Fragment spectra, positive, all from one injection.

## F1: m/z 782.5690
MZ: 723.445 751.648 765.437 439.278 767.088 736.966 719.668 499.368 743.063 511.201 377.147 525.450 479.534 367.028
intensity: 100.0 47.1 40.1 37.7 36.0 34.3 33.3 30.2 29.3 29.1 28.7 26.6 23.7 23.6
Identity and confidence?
Best ion formula, uncertain: C44H81NO8P+. Some main peaks are unassigned, so the spectrum may be mixed. RT = 98.1 min CE 35.

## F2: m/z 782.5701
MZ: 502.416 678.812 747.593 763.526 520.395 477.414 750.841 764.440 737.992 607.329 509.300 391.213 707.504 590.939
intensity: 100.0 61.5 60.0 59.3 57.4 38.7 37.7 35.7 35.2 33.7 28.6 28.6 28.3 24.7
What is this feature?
Best ion formula, uncertain: C44H81NO8P+. RT = 98.1 min CE 35.

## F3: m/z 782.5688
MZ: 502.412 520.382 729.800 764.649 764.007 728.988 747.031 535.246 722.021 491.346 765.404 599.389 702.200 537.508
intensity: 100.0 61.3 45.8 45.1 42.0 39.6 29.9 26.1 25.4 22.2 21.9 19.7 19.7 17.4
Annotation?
Best ion formula, uncertain: C44H81NO8P+. Some main peaks are unassigned, so the spectrum may be mixed. RT = 98.2 min CE 35.

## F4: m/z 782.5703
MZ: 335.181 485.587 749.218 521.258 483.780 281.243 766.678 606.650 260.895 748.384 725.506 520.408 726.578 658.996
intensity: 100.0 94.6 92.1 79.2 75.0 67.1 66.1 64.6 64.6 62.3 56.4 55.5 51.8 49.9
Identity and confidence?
Best ion formula, uncertain: C44H81NO8P+. This scan alone may not settle the call. Some main peaks are unassigned, so the spectrum may be mixed. RT = 98.3 min CE 35.

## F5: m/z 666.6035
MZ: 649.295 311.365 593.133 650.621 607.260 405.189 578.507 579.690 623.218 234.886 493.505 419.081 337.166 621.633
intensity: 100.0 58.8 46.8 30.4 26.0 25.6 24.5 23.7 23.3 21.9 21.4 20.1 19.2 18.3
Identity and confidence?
Best ion formula, uncertain: C41H80NO5+. This scan alone may not settle the call. Some main peaks are unassigned, so the spectrum may be mixed. RT = 98.3 min CE 35.

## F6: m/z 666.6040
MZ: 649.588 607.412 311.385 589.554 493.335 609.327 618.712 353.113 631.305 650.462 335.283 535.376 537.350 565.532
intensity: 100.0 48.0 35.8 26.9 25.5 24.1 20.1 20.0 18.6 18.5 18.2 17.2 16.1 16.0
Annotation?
Best ion formula, uncertain: C41H80NO5+. This scan alone may not settle the call. Some main peaks are unassigned, so the spectrum may be mixed. RT = 98.4 min CE 35.

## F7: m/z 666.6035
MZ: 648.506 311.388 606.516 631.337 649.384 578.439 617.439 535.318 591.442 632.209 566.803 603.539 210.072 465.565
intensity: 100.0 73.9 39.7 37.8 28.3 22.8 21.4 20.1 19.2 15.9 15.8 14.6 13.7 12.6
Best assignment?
Best ion formula, uncertain: C41H80NO5+. This scan alone may not settle the call. Some main peaks are unassigned, so the spectrum may be mixed. RT = 98.4 min CE 35.

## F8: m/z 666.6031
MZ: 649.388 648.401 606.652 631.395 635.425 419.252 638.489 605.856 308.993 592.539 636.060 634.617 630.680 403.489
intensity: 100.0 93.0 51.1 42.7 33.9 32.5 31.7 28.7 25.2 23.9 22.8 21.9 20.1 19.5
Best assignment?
Best ion formula, uncertain: C41H80NO5+. This scan alone may not settle the call. Some main peaks are unassigned, so the spectrum may be mixed. RT = 98.5 min CE 35.

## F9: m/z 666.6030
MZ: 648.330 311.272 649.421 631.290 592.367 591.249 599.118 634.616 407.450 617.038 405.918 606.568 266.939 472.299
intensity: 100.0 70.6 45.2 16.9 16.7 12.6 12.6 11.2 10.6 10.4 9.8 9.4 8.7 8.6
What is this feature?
Best ion formula, uncertain: C41H80NO5+. This scan alone may not settle the call. Some main peaks are unassigned, so the spectrum may be mixed. RT = 98.5 min CE 35.

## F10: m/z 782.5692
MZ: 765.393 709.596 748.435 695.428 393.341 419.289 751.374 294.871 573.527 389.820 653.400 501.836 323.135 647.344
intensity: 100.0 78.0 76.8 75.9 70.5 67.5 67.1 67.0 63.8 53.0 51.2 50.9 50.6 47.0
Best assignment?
Best ion formula, uncertain: C44H81NO8P+. Some main peaks are unassigned, so the spectrum may be mixed. RT = 98.5 min CE 35.

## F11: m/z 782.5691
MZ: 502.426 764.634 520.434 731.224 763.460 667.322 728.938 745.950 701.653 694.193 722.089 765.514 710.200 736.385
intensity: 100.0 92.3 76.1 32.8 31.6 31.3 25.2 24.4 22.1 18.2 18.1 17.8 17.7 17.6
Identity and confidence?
Tentatively the lipid PC 36:4 (C44H80NO8P, [M+H]+). Some main peaks are unassigned, so the spectrum may be mixed. RT = 98.5 min CE 35.

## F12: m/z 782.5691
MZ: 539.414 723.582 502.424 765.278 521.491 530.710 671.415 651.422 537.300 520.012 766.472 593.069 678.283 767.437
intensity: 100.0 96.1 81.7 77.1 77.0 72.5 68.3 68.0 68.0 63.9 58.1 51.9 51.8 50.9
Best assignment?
Best ion formula, uncertain: C44H81NO8P+. Some main peaks are unassigned, so the spectrum may be mixed. RT = 98.5 min CE 35.

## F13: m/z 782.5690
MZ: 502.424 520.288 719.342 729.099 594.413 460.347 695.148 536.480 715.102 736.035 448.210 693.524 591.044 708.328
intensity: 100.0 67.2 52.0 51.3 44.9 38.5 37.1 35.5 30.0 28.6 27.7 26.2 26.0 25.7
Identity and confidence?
Tentatively the lipid PC 36:4 (C44H80NO8P, [M+H]+). Some main peaks are unassigned, so the spectrum may be mixed. RT = 98.6 min CE 35.

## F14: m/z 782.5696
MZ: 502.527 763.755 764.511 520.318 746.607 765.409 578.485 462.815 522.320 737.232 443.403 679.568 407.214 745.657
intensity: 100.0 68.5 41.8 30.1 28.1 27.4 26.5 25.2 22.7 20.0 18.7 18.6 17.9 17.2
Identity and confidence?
Best ion formula, uncertain: C44H81NO8P+. Some main peaks are unassigned, so the spectrum may be mixed. RT = 98.6 min CE 35.

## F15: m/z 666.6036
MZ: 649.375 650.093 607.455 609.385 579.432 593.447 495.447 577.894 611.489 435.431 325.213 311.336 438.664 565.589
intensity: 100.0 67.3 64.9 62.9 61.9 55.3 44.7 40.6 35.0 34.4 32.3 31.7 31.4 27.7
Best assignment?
Best ion formula, uncertain: C41H80NO5+. This scan alone may not settle the call. Some main peaks are unassigned, so the spectrum may be mixed. RT = 98.8 min CE 35.

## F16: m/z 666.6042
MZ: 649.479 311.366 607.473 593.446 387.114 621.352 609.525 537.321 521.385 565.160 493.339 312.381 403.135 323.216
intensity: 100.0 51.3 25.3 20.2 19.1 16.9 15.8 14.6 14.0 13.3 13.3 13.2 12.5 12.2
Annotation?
Best ion formula, uncertain: C41H80NO5+. This scan alone may not settle the call. Some main peaks are unassigned, so the spectrum may be mixed. RT = 98.8 min CE 35.

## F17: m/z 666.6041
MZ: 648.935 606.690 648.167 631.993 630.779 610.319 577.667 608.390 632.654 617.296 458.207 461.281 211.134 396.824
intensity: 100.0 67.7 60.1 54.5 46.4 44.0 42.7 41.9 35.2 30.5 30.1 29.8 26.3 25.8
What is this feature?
Best ion formula, uncertain: C41H80NO5+. This scan alone may not settle the call. Some main peaks are unassigned, so the spectrum may be mixed. RT = 98.9 min CE 35.

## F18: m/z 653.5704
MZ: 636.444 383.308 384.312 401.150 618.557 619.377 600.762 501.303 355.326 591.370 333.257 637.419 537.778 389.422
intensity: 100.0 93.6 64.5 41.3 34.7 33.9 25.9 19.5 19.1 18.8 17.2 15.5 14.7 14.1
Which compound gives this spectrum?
Best ion formula, uncertain: C40H77O6+. Some main peaks are unassigned, so the spectrum may be mixed. RT = 98.9 min CE 35.

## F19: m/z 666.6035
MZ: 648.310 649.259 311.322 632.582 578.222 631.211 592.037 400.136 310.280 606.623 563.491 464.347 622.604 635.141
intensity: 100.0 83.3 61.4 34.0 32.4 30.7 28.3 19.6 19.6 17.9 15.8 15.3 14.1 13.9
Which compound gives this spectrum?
Best ion formula, uncertain: C41H80NO5+. This scan alone may not settle the call. Some main peaks are unassigned, so the spectrum may be mixed. RT = 98.9 min CE 35.

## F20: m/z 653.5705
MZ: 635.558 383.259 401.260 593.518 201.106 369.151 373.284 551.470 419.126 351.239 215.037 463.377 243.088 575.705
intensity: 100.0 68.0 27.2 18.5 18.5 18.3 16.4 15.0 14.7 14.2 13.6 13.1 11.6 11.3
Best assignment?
Best ion formula, uncertain: C40H77O6+. Some main peaks are unassigned, so the spectrum may be mixed. RT = 98.9 min CE 35.

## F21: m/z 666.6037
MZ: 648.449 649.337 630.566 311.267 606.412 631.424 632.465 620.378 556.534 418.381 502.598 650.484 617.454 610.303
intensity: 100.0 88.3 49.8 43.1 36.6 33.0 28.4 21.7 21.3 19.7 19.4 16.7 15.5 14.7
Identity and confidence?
Best ion formula, uncertain: C41H80NO5+. This scan alone may not settle the call. Some main peaks are unassigned, so the spectrum may be mixed. RT = 98.9 min CE 35.

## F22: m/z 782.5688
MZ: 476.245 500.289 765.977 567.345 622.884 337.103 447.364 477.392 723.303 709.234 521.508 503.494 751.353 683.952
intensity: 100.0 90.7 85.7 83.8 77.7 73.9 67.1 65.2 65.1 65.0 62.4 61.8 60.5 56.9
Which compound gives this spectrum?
Best ion formula, uncertain: C44H81NO8P+. Some main peaks are unassigned, so the spectrum may be mixed. RT = 98.9 min CE 35.

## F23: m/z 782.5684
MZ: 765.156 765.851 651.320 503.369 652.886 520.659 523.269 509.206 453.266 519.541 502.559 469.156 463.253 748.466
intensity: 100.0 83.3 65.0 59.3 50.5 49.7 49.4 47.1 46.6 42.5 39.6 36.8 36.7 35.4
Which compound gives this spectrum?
Best ion formula, uncertain: C44H81NO8P+. Some main peaks are unassigned, so the spectrum may be mixed. RT = 99.0 min CE 35.

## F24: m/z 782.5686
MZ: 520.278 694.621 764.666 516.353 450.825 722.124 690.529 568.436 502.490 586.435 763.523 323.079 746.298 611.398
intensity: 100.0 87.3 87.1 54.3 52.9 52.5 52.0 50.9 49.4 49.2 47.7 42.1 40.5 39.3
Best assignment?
Best ion formula, uncertain: C44H81NO8P+. Some main peaks are unassigned, so the spectrum may be mixed. RT = 99.0 min CE 35.

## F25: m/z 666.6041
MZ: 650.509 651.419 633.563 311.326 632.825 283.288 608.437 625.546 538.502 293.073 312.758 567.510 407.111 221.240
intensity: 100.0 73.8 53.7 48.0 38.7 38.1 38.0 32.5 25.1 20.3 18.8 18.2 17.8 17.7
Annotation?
Best ion formula, uncertain: C41H80NO5+. This scan alone may not settle the call. Some main peaks are unassigned, so the spectrum may be mixed. RT = 99.2 min CE 35.

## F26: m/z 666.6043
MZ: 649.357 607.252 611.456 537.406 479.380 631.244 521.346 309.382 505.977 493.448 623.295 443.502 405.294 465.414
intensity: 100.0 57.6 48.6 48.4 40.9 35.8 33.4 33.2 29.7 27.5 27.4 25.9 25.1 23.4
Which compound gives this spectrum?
Best ion formula, uncertain: C41H80NO5+. This scan alone may not settle the call. Some main peaks are unassigned, so the spectrum may be mixed. RT = 99.2 min CE 35.

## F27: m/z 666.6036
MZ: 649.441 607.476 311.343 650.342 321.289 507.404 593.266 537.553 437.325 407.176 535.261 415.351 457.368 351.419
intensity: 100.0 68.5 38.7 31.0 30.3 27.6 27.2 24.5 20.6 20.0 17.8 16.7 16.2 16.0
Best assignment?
Best ion formula, uncertain: C41H80NO5+. This scan alone may not settle the call. Some main peaks are unassigned, so the spectrum may be mixed. RT = 99.2 min CE 35.

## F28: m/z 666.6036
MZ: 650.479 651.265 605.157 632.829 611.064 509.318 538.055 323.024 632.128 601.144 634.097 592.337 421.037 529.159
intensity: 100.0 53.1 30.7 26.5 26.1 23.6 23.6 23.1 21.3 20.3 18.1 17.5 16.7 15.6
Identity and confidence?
Best ion formula, uncertain: C41H80NO5+. This scan alone may not settle the call. Some main peaks are unassigned, so the spectrum may be mixed. RT = 99.3 min CE 35.

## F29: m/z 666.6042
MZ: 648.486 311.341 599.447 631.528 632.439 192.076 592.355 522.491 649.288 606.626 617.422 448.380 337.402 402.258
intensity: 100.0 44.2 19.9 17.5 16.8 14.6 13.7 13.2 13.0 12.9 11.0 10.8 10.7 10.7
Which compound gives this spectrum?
Best ion formula, uncertain: C41H80NO5+. This scan alone may not settle the call. Some main peaks are unassigned, so the spectrum may be mixed. RT = 99.3 min CE 35.

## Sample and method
Mass spectrometer: LTQ-FT (Thermo Fisher Scientific)
Run details: a blank or control run
Dataset: LC-MS analysis of parsley
Repository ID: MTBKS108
